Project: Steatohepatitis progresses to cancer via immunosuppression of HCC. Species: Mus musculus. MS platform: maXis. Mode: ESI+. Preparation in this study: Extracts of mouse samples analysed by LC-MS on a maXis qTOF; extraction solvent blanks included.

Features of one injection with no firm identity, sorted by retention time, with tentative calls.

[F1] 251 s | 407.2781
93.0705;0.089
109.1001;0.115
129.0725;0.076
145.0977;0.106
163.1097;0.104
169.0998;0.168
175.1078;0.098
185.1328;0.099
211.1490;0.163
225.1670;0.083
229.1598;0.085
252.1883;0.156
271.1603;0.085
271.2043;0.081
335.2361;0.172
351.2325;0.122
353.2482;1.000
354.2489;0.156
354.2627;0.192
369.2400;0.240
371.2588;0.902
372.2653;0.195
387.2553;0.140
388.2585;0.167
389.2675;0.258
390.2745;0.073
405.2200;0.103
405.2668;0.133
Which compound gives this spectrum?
C24H39O5+; most likely C24H38O5 as [M+H]+. No structure assigned.
Peak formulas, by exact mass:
m/z 389.2675 C24H37O4+ (loss of H2O)
m/z 372.2653 C24H36O3+•
m/z 371.2588 C24H35O3+ (loss of 2 H2O)
m/z 353.2482 C24H33O2+ (loss of 3 H2O)
m/z 335.2361 C24H31O+ (loss of H8O4)
m/z 271.2043 C19H27O+
m/z 185.1328 C14H17+
m/z 109.1001 C8H13+
m/z 93.0705 C7H9+

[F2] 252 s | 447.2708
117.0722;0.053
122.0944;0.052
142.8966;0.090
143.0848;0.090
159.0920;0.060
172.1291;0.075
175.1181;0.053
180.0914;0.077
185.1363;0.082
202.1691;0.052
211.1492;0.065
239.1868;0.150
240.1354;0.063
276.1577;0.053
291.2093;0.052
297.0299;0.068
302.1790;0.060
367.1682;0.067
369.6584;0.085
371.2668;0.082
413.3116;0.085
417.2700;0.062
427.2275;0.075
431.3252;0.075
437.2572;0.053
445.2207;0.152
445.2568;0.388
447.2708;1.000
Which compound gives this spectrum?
Best ion formula, uncertain: C24H40NaO6+.

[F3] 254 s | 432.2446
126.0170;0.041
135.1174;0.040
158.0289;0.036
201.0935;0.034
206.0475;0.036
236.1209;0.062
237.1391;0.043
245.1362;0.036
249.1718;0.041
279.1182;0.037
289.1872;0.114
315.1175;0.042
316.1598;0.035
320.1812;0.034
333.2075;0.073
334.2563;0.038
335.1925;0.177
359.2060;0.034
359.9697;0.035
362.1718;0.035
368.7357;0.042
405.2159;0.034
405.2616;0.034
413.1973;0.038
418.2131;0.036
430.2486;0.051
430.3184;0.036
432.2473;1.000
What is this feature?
Best ion formula, uncertain: C21H35N3NaO5+. This ion alone may not settle the call.

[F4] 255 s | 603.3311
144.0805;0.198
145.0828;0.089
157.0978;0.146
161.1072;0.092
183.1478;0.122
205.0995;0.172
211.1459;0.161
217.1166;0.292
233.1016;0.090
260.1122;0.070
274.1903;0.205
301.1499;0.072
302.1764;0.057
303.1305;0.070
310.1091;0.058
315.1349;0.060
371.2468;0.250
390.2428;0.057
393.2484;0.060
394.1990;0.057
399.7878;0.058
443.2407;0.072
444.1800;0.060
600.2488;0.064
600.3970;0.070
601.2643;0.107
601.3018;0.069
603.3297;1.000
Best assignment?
By mass alone: 161.1072 C10H13N2+, 144.0805 C10H10N+. No confident formula. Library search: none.

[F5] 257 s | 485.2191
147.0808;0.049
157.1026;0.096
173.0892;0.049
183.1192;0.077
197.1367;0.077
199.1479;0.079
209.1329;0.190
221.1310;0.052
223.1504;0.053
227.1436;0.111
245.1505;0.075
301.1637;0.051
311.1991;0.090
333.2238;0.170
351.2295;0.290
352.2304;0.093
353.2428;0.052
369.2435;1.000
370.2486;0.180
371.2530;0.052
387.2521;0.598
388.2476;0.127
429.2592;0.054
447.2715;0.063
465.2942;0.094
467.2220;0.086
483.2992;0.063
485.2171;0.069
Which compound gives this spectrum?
Ion formula C24H37O8S+; adduct and structure open. A better scan would help confirm this.

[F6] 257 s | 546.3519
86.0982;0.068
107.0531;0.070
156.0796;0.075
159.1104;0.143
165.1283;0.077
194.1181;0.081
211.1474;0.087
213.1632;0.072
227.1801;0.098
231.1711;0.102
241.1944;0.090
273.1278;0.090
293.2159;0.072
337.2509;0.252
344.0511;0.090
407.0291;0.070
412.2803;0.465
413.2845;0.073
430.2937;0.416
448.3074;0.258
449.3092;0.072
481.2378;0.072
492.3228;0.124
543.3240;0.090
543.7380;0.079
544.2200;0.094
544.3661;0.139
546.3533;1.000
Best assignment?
Best ion formula, uncertain: C30H48N3O6+. A better scan would help confirm this.
Peak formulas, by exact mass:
m/z 546.3533 C30H48N3O6+ precursor
m/z 492.3228 C30H42N3O3+ (loss of 3 H2O)
m/z 448.3074 C29H40N2O2+•
m/z 430.2937 C26H40NO4+
m/z 412.2803 C21H38N3O5+
m/z 273.1278 C20H17O+
m/z 241.1944 C18H25+
m/z 227.1801 C17H23+
m/z 213.1632 C16H21+
m/z 211.1474 C16H19+
m/z 194.1181 C11H16NO2+
m/z 156.0796 C11H10N+

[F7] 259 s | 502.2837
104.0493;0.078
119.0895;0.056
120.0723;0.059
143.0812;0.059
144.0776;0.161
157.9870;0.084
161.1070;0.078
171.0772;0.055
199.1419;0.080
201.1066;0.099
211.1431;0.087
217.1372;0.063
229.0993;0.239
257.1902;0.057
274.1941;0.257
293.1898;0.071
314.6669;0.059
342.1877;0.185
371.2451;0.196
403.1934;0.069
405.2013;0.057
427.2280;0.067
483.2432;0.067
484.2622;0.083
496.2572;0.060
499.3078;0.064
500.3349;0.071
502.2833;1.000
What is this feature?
Best ion formula, uncertain: C26H40N5O3S+.
Chance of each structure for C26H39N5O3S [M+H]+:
CCC(C)C(NC(=O)C1CCCN1C(=O)C(N)CCSC)C(=O)NCCc1c[nH]c2ccccc12 (in silico) 0.11
none of these 0.89
Peak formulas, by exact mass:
m/z 502.2833 C26H40N5O3S+ precursor
m/z 403.1934 C24H27N4S+ (loss of C2H13NO3)
m/z 342.1877 C21H28NOS+
m/z 274.1941 C13H28N3OS+
m/z 257.1902 C18H25O+
m/z 229.0993 C10H17N2O2S+
m/z 217.1372 C10H21N2OS+
m/z 211.1431 C11H19N2O2+
m/z 171.0772 C7H11N2O3+
m/z 161.1070 C10H13N2+
m/z 143.0812 C6H11N2O2+
m/z 119.0895 C6H15S+
m/z 104.0493 C7H6N+

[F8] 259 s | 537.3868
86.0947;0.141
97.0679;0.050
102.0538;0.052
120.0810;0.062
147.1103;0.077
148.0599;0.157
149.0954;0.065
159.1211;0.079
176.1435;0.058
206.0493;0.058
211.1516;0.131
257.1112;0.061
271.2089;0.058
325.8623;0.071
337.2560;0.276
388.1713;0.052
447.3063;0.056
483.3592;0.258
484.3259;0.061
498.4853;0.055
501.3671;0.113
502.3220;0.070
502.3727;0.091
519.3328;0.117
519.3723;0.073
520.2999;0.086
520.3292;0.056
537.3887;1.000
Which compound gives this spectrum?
Ion formula C30H53N2O6+; adduct and structure open. A better scan would help confirm this.

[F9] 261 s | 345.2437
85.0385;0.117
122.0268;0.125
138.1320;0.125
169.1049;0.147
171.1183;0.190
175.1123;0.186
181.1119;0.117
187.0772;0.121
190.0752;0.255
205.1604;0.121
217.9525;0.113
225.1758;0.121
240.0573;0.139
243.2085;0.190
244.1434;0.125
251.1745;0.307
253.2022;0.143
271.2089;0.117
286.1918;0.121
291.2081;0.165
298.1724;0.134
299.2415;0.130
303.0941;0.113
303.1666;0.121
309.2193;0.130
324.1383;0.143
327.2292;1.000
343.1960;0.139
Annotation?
Ion formula C22H33O3+; adduct and structure open. A better scan would help confirm this. Some main peaks are unassigned, so the spectrum may be mixed.

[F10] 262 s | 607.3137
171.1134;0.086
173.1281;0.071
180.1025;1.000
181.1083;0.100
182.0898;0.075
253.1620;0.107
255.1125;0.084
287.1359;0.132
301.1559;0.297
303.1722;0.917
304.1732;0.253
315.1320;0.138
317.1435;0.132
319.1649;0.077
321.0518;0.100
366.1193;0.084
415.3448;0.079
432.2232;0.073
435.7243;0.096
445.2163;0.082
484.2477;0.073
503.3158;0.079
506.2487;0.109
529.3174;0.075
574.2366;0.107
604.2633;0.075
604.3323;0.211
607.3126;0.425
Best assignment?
C33H43N4O7+; most likely C33H42N4O7 as [M+H]+. No structure assigned. Likely class: Tetrapyrroles and derivatives. A better scan would help confirm this.
Peak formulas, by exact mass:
m/z 607.3126 C33H43N4O7+ precursor
m/z 529.3174 C32H41N4O3+ (loss of CH2O4)
m/z 484.2477 C31H34NO4+
m/z 319.1649 C17H23N2O4+
m/z 315.1320 C14H21NO7+•
m/z 303.1722 C20H21N3+•
m/z 301.1559 C20H19N3+•
m/z 287.1359 C13H21NO6+•
m/z 255.1125 C15H15N2O2+
m/z 180.1025 C10H14NO2+
m/z 173.1281 C8H17N2O2+
m/z 171.1134 C8H15N2O2+

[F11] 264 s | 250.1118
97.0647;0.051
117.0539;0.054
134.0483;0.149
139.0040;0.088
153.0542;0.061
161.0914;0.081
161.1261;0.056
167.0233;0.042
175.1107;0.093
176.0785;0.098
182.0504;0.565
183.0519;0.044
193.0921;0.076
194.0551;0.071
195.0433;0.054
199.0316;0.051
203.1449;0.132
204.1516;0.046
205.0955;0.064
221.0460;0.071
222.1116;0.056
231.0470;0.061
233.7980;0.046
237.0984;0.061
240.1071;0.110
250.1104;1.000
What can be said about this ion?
Best ion formula, uncertain: C11H16N5S+. A better scan would help confirm this.

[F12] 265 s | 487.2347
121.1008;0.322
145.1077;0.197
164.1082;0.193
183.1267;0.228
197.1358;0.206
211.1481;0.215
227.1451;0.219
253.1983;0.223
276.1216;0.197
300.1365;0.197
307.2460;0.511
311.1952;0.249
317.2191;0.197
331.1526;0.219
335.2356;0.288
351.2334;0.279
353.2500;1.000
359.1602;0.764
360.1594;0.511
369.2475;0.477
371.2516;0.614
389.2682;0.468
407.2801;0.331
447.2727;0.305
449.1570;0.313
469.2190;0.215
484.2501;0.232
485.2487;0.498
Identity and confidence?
Best ion formula, uncertain: C24H39O8S+.

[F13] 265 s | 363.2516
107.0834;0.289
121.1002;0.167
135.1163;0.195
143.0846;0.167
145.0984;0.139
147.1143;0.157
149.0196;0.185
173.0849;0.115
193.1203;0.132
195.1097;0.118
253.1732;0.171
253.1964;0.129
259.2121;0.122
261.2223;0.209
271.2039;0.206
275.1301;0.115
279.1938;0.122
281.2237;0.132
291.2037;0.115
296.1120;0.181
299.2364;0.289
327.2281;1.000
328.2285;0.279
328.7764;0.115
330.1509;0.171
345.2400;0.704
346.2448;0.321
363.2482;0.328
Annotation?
Ion formula C22H35O4+; adduct and structure open. A better scan would help confirm this.

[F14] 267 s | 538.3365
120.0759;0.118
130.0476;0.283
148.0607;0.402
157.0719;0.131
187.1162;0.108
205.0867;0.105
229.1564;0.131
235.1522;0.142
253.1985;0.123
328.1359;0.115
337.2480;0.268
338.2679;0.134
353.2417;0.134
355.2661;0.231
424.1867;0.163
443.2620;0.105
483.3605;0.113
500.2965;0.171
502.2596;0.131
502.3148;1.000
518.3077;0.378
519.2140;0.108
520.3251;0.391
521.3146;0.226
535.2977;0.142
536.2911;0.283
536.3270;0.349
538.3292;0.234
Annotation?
Best ion formula, uncertain: C29H48NO8+.

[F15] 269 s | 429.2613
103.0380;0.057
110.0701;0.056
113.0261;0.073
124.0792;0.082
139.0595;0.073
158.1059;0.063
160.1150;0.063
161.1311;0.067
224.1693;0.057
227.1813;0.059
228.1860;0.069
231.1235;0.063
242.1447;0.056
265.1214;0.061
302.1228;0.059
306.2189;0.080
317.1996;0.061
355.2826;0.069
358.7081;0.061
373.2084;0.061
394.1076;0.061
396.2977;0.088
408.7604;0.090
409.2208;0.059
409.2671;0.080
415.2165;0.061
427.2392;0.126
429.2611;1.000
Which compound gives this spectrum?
Ion formula C24H38NaO5+; adduct and structure open. This ion alone may not settle the call.

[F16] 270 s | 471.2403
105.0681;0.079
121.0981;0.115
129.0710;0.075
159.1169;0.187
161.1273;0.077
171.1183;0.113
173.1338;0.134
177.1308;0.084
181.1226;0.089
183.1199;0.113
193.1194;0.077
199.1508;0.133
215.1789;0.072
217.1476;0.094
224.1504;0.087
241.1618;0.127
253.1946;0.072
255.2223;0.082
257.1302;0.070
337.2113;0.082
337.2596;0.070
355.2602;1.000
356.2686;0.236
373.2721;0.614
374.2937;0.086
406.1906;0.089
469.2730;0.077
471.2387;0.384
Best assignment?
Best ion formula, uncertain: C24H39O7S+.

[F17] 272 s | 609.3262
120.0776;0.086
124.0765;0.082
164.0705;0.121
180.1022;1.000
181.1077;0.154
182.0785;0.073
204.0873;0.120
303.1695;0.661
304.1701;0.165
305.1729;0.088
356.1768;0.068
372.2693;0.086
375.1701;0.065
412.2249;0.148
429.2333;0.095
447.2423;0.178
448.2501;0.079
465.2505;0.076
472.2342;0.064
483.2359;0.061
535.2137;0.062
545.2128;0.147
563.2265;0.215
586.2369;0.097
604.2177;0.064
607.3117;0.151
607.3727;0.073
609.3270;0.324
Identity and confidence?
C33H45N4O7+; most likely C33H44N4O7 as [M+H]+. No structure assigned. Likely class: Tetrapyrroles and derivatives. A better scan would help confirm this.
Chance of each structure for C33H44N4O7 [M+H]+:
CCC1=C(C)C(Cc2[nH]c(Cc3[nH]c(CC4NC(=O)C(C)=C4CCO)c(C)c3CCC(=O)O)c(CCC(=O)O)c2C)NC1=O 0.22
CC=C1C(=O)NC(Cc2[nH]c(Cc3[nH]c(=CC4NC(=O)C(C)C4CC)c(=CO)c3CCC(=O)O)c(CCC(=O)O)c2C)C1C 0.03
CCC1C(=O)NC(Cc2[nH]c(Cc3[nH]c(C=C4NC(=O)C(C)C4CC)c(C)c3CCC(=O)O)c(CCC(=O)O)c2C)C1=CO 0.03
none of these 0.72
Peak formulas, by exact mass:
m/z 609.3270 C33H45N4O7+ precursor
m/z 483.2359 C28H35O7+
m/z 447.2423 C31H31N2O+
m/z 375.1701 C23H23N2O3+
m/z 372.2693 C27H34N+
m/z 303.1695 C17H23N2O3+
m/z 204.0873 C8H14NO5+
m/z 180.1022 C10H14NO2+
m/z 164.0705 C9H10NO2+

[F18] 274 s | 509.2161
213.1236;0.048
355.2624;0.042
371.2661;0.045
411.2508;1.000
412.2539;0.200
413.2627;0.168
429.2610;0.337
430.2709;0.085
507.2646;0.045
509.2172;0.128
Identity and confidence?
C24H38NaO8S+; most likely C24H38O8S as [M+Na]+. No structure assigned. A better scan would help confirm this.
Peak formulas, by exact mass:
m/z 509.2172 C24H38NaO8S+ precursor
m/z 429.2610 C24H38NaO5+ (loss of SO3)
m/z 411.2508 C24H36NaO4+ (loss of H2O4S)

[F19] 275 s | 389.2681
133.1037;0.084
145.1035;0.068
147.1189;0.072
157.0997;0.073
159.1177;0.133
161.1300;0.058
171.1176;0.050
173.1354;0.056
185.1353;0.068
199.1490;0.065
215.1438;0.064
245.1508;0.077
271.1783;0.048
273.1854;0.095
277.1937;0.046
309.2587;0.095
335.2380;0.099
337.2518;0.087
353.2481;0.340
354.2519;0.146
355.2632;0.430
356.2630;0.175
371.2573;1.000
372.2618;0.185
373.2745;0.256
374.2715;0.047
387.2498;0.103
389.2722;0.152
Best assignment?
Ion formula C24H37O4+; adduct and structure open.
